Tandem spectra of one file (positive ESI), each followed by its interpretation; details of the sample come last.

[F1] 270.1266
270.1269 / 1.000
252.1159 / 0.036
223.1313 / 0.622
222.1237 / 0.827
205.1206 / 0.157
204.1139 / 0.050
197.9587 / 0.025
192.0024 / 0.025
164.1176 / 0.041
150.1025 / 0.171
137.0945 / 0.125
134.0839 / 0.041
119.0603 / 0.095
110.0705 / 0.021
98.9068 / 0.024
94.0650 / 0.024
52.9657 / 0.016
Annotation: Precursor loses CH4S to 222.1237. Formula candidates: C12H20N3O2S+, score 0.85. Top candidate: [M+H]+ of C12H19N3O2S. Under C12H20N3O2S+: peaks explained: 252.1159 C12H18N3OS+, 222.1237 C11H16N3O2+, 204.1139 C11H14N3O+, 164.1176 C9H14N3+, 150.1025 C8H12N3+, 119.0603 C7H7N2+. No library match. RT = 2.9 min

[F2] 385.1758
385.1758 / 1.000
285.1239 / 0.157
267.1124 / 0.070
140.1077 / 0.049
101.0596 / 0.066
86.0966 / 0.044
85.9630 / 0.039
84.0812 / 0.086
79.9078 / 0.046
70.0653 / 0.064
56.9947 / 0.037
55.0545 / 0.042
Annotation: Tentatively CC(C)(C)OC(=O)NCC12C=CC(O1)C1C(=O)N(Cc3ccccc3)C(=O)C12 (C21H24N2O5, [M+H]+). RT = 2.9 min.
Peak formulas, by exact mass: 55.0545 C4H7+; 70.0653 C4H8N+; 84.0812 C5H10N+; 86.0966 C5H12N+; 101.0596 C5H9O2+; 140.1077 C8H14NO+; 267.1124 C16H15N2O2+; 285.1239 C16H17N2O3+; 385.1758 C21H25N2O5+ precursor
Possible structures for C21H24N2O5 [M+H]+ (probability): CC(C)(C)OC(=O)NCC12C=CC(O1)C1C(=O)N(Cc3ccccc3)C(=O)C12, p=0.65; something else, p=0.35

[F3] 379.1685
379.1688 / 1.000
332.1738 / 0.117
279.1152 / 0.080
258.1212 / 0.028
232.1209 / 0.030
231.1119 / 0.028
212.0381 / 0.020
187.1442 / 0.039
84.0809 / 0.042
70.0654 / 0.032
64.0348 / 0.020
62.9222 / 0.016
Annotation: Fragments with one fitting formula: 84.0809 C5H10N+, 70.0654 C4H8N+. Formula candidates: C19H27N2O4S+, score 0.13. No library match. RT = 2.9 min

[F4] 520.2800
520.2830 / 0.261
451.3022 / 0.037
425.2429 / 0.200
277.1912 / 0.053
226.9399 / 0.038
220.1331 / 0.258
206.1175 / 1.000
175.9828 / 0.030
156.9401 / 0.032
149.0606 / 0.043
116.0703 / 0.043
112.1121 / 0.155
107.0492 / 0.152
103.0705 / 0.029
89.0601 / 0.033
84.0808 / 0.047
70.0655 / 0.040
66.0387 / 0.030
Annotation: C22H42N5O7S+; most likely C22H41N5O7S as [M+H]+. No structure assigned. This scan alone may not settle the call. RT = 3.0 min.
Peak formulas, by exact mass: 84.0808 C5H10N+; 107.0492 C7H7O+; 112.1121 C7H14N+; 116.0703 C5H10NO2+; 149.0606 C9H9O2+; 206.1175 C12H16NO2+; 220.1331 C13H18NO2+; 277.1912 C16H25N2O2+; 425.2429 C17H37N4O6S+ (loss of C5H5NO); 520.2830 C22H42N5O7S+ precursor

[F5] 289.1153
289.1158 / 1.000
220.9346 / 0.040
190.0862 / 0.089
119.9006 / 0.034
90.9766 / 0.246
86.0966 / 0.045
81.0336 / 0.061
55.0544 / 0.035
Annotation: The ion is C13H18N2NaO4+. This ion alone may not settle the call. RT = 2.9 min

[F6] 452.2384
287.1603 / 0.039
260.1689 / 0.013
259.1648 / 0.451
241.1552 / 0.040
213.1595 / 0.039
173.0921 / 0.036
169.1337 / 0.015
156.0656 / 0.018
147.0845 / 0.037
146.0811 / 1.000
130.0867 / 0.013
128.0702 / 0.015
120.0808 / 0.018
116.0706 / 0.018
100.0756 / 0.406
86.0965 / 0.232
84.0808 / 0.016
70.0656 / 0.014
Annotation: C22H34N3O7+; most likely C22H33N3O7 as [M+H]+. No structure assigned. Likely class: Carboxylic acids and derivatives. RT = 3.0 min.
Peak formulas, by exact mass: 86.0965 C5H12N+; 100.0756 C5H10NO+; 146.0811 C6H12NO3+; 259.1648 C12H23N2O4+

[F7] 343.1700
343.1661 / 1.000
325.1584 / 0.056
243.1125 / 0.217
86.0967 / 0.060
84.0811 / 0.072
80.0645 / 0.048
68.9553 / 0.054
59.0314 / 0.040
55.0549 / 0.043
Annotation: Fragments with one fitting formula: 86.0967 C5H12N+, 84.0811 C5H10N+, 55.0549 C4H7+. Formula: undetermined. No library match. RT = 2.9 min

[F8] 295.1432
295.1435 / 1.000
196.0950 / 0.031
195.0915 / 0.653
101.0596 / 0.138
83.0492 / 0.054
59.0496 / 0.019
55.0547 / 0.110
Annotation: Tentatively 5-(2-phenylbenzimidazol-1-yl)pentanoic acid, O=C(O)CCCCn1c(-c2ccccc2)nc2ccccc21 (C18H18N2O2, [M+H]+). RT = 3.0 min.
Peak formulas, by exact mass: 55.0547 C4H7+; 83.0492 C5H7O+; 101.0596 C5H9O2+; 195.0915 C13H11N2+; 295.1435 C18H19N2O2+ precursor
Possible structures for C18H18N2O2 [M+H]+ (probability): 5-(2-phenylbenzimidazol-1-yl)pentanoic acid, O=C(O)CCCCn1c(-c2ccccc2)nc2ccccc21, p=0.62; 5-(acridin-9-ylamino)pentanoic acid, O=C(O)CCCCNc1c2ccccc2nc2ccccc12, p=0.03; something else, p=0.35

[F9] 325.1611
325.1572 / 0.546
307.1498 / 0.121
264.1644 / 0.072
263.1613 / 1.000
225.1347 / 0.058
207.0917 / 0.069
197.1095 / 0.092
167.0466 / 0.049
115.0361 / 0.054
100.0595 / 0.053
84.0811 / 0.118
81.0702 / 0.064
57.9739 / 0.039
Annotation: Fragments with one fitting formula: 84.0811 C5H10N+, 81.0702 C6H9+. Formula: undetermined. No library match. RT = 3.0 min

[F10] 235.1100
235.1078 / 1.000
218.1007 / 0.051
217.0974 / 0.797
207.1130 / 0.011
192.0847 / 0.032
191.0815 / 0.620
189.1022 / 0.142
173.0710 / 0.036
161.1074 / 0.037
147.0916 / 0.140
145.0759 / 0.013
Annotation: C12H15N2O3+; most likely C12H14N2O3 as [M+H]+. No structure assigned. RT = 2.9 min.
Peak formulas, by exact mass: 147.0916 C9H11N2+ (loss of C3H4O3); 161.1074 C10H13N2+ (loss of C2H2O3); 173.0710 C10H9N2O+ (loss of C2H6O2); 189.1022 C11H13N2O+ (loss of CH2O2); 191.0815 C10H11N2O2+ (loss of C2H4O); 217.0974 C12H13N2O2+ (loss of H2O); 235.1078 C12H15N2O3+ precursor

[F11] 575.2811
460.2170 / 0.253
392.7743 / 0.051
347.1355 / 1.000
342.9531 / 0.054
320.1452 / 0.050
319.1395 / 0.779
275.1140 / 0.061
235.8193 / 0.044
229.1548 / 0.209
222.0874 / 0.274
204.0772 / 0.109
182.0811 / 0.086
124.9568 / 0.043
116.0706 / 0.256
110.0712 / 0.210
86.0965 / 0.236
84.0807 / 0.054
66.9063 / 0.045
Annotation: Fragments with one fitting formula: 116.0706 C5H10NO2+, 110.0712 C5H8N3+, 86.0965 C5H12N+, 84.0807 C5H10N+. Formula: undetermined. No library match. RT = 3.0 min

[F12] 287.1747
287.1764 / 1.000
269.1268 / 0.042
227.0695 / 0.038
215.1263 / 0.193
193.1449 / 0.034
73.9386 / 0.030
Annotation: Ion formula probably C17H23N2O2+. This scan alone may not settle the call. RT = 2.9 min

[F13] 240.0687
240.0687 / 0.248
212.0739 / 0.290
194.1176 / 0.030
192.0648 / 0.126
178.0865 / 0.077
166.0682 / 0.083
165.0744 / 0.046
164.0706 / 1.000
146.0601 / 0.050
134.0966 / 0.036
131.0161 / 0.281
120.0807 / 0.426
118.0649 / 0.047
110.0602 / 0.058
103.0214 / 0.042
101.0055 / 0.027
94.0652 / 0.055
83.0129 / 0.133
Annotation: Ion formula probably C11H14NO3S+. RT = 3.0 min.
Peak formulas, by exact mass: 83.0129 C4H3O2+; 94.0652 C6H8N+; 103.0214 C4H7OS+; 110.0602 C6H8NO+; 118.0649 C8H8N+; 120.0807 C8H10N+; 131.0161 C5H7O2S+; 146.0601 C9H8NO+ (loss of C2H6O2S); 164.0706 C9H10NO2+ (loss of C2H4OS); 166.0682 C9H12NS+ (loss of C2H2O3); 178.0865 C10H12NO2+ (loss of CH2OS); 192.0648 C10H10NO3+ (loss of CH4S); 212.0739 C10H14NO2S+ (loss of CO); 240.0687 C11H14NO3S+ precursor
Possible structures for C11H13NO3S [M+H]+ (probability): CSCCC1C(=O)OCc2ccc(C=O)n21, p=0.10; something else, p=0.90

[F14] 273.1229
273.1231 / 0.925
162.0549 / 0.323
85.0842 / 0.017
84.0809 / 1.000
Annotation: Ion formula probably C15H17N2O3+. RT = 3.0 min.
Peak formulas, by exact mass: 84.0809 C5H10N+; 162.0549 C9H8NO2+; 273.1231 C15H17N2O3+ precursor

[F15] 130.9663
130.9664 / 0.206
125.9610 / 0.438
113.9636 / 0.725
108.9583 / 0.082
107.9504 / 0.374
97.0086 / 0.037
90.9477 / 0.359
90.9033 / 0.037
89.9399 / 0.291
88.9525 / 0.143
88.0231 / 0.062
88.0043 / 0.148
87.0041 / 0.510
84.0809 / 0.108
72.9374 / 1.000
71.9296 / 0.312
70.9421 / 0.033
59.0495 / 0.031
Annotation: Likely inorganic or metal-containing ion. RT = 3.0 min

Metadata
Organism or sample type: Rattus norvegicus
MS platform: Q Exactive
Study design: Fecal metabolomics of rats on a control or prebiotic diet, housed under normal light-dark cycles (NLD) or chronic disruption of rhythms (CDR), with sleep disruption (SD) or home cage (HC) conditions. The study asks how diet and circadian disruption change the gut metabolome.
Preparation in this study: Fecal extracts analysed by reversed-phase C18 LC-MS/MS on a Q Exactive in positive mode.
Treatment: prebiotic diet
Material: feces
Study: ONR Primary - Rat - fecal
